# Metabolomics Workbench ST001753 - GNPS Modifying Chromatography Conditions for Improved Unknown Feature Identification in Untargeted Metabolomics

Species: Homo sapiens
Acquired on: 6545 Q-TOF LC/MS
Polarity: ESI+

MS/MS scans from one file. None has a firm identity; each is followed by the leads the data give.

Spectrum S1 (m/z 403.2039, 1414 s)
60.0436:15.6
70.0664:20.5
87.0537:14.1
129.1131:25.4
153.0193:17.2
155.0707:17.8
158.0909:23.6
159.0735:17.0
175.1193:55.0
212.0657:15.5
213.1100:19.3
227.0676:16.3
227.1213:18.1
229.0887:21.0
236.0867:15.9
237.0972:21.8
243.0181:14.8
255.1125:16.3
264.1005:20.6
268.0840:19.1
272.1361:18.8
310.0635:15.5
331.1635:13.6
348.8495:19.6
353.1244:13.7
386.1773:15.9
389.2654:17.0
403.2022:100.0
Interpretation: Mass differences fit NH3 to 386.1773. Fragments with one fitting formula: 129.1131 C5H13N4+.

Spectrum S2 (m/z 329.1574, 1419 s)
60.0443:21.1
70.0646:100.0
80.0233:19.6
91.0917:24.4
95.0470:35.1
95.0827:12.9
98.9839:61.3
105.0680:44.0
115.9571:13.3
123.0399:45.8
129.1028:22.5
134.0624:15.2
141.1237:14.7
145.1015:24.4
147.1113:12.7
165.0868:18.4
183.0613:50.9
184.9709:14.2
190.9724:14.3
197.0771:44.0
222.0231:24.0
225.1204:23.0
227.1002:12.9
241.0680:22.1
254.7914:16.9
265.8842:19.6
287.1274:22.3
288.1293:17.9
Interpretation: Fragments with one fitting formula: 70.0646 C4H8N+, 60.0443 C2H6NO+. Often a marker: 70.0646 (proline immonium); isomers are possible.

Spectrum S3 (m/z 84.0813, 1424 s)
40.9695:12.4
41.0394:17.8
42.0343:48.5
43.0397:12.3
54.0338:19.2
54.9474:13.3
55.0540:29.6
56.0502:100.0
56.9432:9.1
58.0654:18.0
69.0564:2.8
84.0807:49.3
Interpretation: Mass differences fit C2H4 to 56.0502, C3H6 to 42.0343. Fragments with one fitting formula: 58.0654 C3H8N+, 55.0540 C4H7+, 54.0338 C3H4N+.

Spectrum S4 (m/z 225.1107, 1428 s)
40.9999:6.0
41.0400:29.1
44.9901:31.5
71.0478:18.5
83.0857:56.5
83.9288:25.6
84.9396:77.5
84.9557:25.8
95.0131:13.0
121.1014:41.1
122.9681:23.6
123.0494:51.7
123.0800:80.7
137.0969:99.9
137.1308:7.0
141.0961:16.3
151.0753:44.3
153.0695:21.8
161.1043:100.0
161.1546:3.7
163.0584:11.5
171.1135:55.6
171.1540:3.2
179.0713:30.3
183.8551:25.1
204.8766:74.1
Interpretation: Fragments with one fitting formula: 151.0753 C9H11O2+, 123.0800 C8H11O+, 121.1014 C9H13+, 95.0131 C5H3O2+, 83.0857 C6H11+.

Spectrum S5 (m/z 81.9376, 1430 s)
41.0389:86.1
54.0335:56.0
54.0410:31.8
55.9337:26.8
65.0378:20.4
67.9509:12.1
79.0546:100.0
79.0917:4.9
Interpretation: Not annotated.

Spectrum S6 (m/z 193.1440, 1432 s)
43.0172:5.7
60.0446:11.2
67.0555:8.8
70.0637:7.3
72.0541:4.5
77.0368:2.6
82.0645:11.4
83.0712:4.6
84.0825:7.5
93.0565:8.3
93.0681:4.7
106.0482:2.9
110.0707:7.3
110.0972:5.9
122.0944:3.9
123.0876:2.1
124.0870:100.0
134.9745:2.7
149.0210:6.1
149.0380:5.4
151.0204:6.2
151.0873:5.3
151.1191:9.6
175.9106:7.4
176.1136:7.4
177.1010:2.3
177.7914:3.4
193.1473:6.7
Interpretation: Fragments with one fitting formula: 124.0870 C6H10N3+, 110.0707 C5H8N3+.

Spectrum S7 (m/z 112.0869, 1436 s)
41.0400:4.8
43.0292:8.6
43.0541:9.6 = C3H7+
49.9459:3.3
56.9424:4.4
67.9810:6.5
70.0649:100.0 = C4H8N+
70.9407:30.0
70.9800:16.3
71.9303:26.7
81.9375:18.2
85.0755:10.7 = C4H9N2+
94.0499:6.7
Interpretation: Ion C5H10N3+, likely [M+H]+ of C5H9N3; structure open.

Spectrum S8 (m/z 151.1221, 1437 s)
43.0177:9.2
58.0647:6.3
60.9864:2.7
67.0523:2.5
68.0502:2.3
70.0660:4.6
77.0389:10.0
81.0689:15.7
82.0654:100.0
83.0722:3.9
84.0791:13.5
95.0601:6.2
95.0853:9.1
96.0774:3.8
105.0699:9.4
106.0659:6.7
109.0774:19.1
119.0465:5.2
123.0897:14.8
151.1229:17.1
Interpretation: Mass differences fit C2H4 to 123.0897. Fragments with one fitting formula: 105.0699 C8H9+, 95.0853 C7H11+, 95.0601 C5H7N2+, 82.0654 C5H8N+, 77.0389 C6H5+, 58.0647 C3H8N+.

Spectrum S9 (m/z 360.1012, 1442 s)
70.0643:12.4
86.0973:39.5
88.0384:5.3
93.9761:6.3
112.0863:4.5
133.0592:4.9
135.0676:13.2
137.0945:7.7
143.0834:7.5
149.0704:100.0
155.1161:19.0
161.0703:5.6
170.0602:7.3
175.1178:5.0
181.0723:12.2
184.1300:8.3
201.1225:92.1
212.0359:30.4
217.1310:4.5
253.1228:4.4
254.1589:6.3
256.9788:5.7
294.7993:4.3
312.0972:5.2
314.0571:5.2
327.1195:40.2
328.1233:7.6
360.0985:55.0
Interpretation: Fragments with one fitting formula: 161.0703 C9H9N2O+, 149.0704 C8H9N2O+.

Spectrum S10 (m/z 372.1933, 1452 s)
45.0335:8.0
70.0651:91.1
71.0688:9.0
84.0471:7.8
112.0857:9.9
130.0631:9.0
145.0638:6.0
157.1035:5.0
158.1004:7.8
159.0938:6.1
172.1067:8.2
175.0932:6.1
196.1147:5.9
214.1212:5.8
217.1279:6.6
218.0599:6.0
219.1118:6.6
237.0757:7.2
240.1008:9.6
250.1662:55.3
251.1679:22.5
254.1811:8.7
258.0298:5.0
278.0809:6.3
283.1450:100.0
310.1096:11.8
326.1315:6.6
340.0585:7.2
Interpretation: Fragments with one fitting formula: 70.0651 C4H8N+, 45.0335 C2H5O+. Often a marker: 70.0651 (proline immonium); isomers are possible.

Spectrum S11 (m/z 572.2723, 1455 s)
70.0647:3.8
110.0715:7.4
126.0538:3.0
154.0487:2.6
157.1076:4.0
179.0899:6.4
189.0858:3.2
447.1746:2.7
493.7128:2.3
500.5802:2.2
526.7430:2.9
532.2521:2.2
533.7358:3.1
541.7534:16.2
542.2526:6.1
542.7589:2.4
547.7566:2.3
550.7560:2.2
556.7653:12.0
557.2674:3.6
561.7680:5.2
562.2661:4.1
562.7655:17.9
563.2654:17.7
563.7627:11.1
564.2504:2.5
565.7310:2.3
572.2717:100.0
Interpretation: Fragments with one fitting formula: 110.0715 C5H8N3+, 70.0647 C4H8N+. Often a marker: 110.0715 (histidine immonium), 70.0647 (proline immonium); isomers are possible.

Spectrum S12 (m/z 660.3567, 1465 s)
171.1096:9.9
173.0893:48.2
201.1209:30.5
224.1335:10.4
260.1234:65.3 = C10H18N3O5+
260.1587:9.3
270.1455:15.2 = C13H16N7+
288.1535:32.3 = C10H20N6O4+•
312.1500:14.3
357.1731:19.9 = C10H25N6O8+
383.2276:26.5
425.2336:20.4 = C15H33N6O8+
435.0534:11.1
442.2675:12.9 = C22H38N2O7+•
446.7230:7.7
452.2478:17.4 = C20H38NO10+
453.2415:11.1
460.2781:11.4
470.2591:54.2
471.2648:11.4
471.8825:9.2
488.2692:100.0
489.2783:12.3 = C21H39N5O8+•
531.2833:8.9
572.6953:12.2
610.1894:17.3
645.3198:8.0
660.3586:63.4 = precursor
Interpretation: Ion C28H50N7O11+, likely [M+H]+ of C28H49N7O11; structure open.
Chance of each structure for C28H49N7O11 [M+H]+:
  CC(C)CC(NC(=O)C(N)CO)C(=O)NC(CO)C(=O)NC(CC(C)C)C(=O)NC(CO)C(=O)N1CCCC1C(=O)NCC(=O)O (0.46)
  none of these (0.54)

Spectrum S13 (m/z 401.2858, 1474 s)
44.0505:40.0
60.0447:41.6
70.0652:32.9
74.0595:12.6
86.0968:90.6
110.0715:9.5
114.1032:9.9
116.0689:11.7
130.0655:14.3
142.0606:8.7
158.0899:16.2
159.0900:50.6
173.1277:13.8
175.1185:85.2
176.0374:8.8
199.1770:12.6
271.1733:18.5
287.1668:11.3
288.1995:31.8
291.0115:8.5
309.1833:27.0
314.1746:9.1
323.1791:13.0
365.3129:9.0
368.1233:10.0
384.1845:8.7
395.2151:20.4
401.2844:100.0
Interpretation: Fragments with one fitting formula: 173.1277 C8H17N2O2+, 142.0606 C5H8N3O2+, 110.0715 C5H8N3+, 86.0968 C5H12N+, 74.0595 C3H8NO+, 70.0652 C4H8N+, 60.0447 C2H6NO+. Often a marker: 86.0968 (leucine or isoleucine immonium), 70.0652 (proline immonium); isomers are possible.

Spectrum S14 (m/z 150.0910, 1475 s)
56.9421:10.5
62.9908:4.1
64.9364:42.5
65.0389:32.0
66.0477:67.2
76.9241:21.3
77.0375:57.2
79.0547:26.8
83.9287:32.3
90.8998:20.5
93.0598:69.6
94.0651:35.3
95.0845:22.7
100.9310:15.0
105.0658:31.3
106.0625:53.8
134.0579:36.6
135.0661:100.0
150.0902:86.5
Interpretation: Best ion formula, uncertain: C9H12NO+. Some main peaks are unassigned, so the spectrum may be mixed.

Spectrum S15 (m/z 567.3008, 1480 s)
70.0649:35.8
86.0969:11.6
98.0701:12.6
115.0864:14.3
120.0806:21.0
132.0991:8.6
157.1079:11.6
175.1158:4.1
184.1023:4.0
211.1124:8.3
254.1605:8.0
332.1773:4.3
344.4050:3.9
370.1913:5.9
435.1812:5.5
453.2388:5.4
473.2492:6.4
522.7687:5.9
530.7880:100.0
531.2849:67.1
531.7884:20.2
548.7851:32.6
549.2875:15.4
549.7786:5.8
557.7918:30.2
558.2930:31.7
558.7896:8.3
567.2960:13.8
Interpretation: Fragments with one fitting formula: 157.1079 C6H13N4O+, 120.0806 C8H10N+, 115.0864 C5H11N2O+, 70.0649 C4H8N+. Often a marker: 120.0806 (phenylalanine immonium), 70.0649 (proline immonium); isomers are possible.

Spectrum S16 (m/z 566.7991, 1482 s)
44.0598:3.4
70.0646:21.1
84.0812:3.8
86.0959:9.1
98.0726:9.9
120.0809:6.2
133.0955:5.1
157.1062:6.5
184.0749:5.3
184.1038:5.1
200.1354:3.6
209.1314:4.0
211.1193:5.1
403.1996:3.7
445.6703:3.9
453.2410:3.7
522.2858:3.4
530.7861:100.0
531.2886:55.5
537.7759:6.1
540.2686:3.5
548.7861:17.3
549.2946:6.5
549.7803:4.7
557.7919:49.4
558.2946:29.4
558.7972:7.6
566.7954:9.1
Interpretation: Fragments with one fitting formula: 120.0809 C8H10N+, 86.0959 C5H12N+, 70.0646 C4H8N+. Often a marker: 70.0646 (proline immonium); isomers are possible.

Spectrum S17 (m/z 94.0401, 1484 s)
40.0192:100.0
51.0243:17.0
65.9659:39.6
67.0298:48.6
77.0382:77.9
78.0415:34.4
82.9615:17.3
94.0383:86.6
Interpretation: Mass differences fit HCN to 67.0298. Fragments with one fitting formula: 77.0382 C6H5+.

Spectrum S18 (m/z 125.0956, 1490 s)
41.0394:29.4 = C3H5+
43.0174:17.1 = C2H3O+
53.9400:14.1
55.0190:36.0
55.0547:100.0 = C4H7+
57.9333:9.1
68.9815:20.7
69.0679:3.7
70.0657:9.8
79.0522:20.7
83.9266:7.9
84.9587:8.8
96.0672:10.0
97.0649:13.2 = C6H9O+
97.9339:4.0
97.9504:6.8
106.9548:16.6
109.0737:3.0
110.0343:6.9
Interpretation: Best ion formula, uncertain: C8H13O+. This spectrum alone may not be enough to confirm it.
Chance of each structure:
  1,5-Octadien-3-one, C=CC(=O)CC=CCC as [M+H]+ (0.13)
  7-hydroxyoct-1-en-3-one, C=CC(=O)CCCC(C)O as [M+H-H2O]+ (0.05)
  5-hydroxyoct-1-en-3-one, C=CC(=O)CC(O)CCC as [M+H-H2O]+ (0.04)
  4-hydroxyoct-1-en-3-one, C=CC(=O)C(O)CCCC as [M+H-H2O]+ (0.04)
  none of these (0.74)

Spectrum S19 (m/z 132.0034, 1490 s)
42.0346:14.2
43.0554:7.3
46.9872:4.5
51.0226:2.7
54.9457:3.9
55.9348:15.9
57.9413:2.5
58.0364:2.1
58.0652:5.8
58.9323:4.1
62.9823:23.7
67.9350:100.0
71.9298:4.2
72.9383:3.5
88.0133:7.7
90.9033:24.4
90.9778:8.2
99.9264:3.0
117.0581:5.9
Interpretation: Reads as inorganic or metal-containing ion.
